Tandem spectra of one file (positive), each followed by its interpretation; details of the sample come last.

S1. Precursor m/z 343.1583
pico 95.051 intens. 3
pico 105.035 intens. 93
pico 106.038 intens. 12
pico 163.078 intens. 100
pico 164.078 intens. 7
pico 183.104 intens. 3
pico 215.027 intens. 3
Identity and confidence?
Composition C20H23O5+; not identified further. A better scan would help confirm this. Some main peaks are unassigned, so the spectrum may be mixed. RT 85 s.

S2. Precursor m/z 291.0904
pico 119.050 intens. 9 [C8H7O+]
pico 123.047 intens. 54
pico 124.050 intens. 5
pico 139.041 intens. 100 [C7H7O3+]
pico 140.046 intens. 5
pico 143.050 intens. 5 [C10H7O+]
pico 147.047 intens. 23
pico 161.062 intens. 11
pico 165.057 intens. 8 [C9H9O3+]
pico 179.072 intens. 6 [C10H11O3+]
pico 189.058 intens. 5
pico 207.068 intens. 11
pico 215.028 intens. 6
pico 259.118 intens. 5
Which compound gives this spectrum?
Likely formula C15H14O6 ([M+H]+, ion C15H15O6+). A better scan would help confirm this. RT 85 s.
Structure candidates for C15H14O6 [M+H]+, most likely first: epicatechin, Oc1cc(O)c2c(c1)OC(c1ccc(O)c(O)c1)C(O)C2 (31%); 3`,4,4`,5,7-Pentahydroxyflavan, Oc1cc(O)c2c(c1)OC(c1ccc(O)c(O)c1)CC2O (5%); other (64%)

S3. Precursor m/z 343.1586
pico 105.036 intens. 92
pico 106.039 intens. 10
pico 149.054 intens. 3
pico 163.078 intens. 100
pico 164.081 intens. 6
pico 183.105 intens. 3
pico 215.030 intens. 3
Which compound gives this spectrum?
Composition C20H23O5+; not identified further. A better scan would help confirm this. Some main peaks are unassigned, so the spectrum may be mixed. RT 86 s.

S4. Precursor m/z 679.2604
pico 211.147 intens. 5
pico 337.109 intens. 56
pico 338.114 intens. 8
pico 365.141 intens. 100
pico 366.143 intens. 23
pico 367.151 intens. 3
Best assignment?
Tentative formulas, best first: C33H43O15+ 0.48. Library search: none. RT 86 s.

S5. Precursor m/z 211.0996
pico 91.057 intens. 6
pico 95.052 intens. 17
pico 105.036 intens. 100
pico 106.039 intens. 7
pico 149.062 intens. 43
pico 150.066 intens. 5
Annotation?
Tentative formulas, best first: C8H19O4S+ 0.27. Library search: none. RT 89 s.

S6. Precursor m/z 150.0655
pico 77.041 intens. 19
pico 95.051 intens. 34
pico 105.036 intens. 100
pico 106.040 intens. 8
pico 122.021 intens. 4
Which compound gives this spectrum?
Best ion formula, uncertain: C7H8N3O+. A better scan would help confirm this. Some main peaks are unassigned, so the spectrum may be mixed. RT 99 s.

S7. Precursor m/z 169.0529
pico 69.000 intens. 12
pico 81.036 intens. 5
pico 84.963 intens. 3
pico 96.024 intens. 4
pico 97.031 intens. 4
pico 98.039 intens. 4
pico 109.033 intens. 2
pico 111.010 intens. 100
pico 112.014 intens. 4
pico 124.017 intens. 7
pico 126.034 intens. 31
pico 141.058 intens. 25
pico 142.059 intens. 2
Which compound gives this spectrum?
Precursor loses CO to 141.058. Tentative formulas, best first: C6H6FN4O+ 0.16. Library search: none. RT 110 s.

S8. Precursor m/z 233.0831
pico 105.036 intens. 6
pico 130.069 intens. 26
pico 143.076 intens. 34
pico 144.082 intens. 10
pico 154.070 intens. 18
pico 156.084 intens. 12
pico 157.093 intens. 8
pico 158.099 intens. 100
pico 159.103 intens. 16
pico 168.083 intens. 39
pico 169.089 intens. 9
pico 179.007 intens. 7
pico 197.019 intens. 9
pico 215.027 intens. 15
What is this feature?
Reads as calcium adduct ion (CaC7H17N2O4+). RT 118 s.

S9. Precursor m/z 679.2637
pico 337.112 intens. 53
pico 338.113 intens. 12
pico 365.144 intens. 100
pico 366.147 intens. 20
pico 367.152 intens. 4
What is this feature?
Tentative formulas, best first: C33H43O15+ 0.25. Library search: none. RT 118 s.

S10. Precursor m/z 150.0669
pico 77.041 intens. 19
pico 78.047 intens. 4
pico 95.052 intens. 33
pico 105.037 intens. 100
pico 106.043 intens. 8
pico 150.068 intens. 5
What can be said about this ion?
Likely formula C7H7N3O ([M+H]+, ion C7H8N3O+). Some main peaks are unassigned, so the spectrum may be mixed. RT 132 s.

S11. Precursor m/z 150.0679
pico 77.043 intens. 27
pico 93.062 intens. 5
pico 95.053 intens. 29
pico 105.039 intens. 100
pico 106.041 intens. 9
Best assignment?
Best ion formula, uncertain: C7H8N3O+. A better scan would help confirm this. Some main peaks are unassigned, so the spectrum may be mixed. RT 168 s.

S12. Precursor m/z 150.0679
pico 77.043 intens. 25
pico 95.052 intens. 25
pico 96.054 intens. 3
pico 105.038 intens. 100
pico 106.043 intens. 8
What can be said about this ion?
Best ion formula, uncertain: C7H8N3O+. A better scan would help confirm this. Some main peaks are unassigned, so the spectrum may be mixed. RT 169 s.

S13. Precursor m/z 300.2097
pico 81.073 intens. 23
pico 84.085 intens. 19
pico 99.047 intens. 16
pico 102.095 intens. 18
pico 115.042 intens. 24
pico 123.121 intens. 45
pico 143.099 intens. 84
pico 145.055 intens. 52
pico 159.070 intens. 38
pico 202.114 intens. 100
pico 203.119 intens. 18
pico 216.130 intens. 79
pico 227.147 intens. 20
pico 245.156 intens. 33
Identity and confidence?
Tentative formulas, best first: C16H31NO2P+ 0.32. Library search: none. RT 172 s.

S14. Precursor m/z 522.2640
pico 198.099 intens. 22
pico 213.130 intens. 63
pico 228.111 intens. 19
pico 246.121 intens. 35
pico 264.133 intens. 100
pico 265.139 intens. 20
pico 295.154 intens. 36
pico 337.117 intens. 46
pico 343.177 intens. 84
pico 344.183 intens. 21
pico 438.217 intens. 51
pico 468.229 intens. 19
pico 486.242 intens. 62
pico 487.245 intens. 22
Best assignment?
Precursor loses 2 H2O to 486.242, 3 H2O to 468.229. No formula scored well. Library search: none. RT 182 s.

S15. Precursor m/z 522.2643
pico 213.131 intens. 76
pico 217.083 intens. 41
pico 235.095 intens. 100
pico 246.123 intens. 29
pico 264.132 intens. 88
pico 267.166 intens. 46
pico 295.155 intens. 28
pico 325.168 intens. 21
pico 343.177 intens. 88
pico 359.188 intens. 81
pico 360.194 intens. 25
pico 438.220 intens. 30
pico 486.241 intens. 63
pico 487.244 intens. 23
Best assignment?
Precursor loses 2 H2O to 486.241. No formula scored well. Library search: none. RT 184 s.

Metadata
Species: Homo sapiens
Instrument: maXis
Preparation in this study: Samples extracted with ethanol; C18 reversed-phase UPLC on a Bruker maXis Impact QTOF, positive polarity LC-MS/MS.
Clinical group: healthy late preterm infant
Method: C18 RP-UPLC maXis Impact positive mode
Material: feces
MassIVE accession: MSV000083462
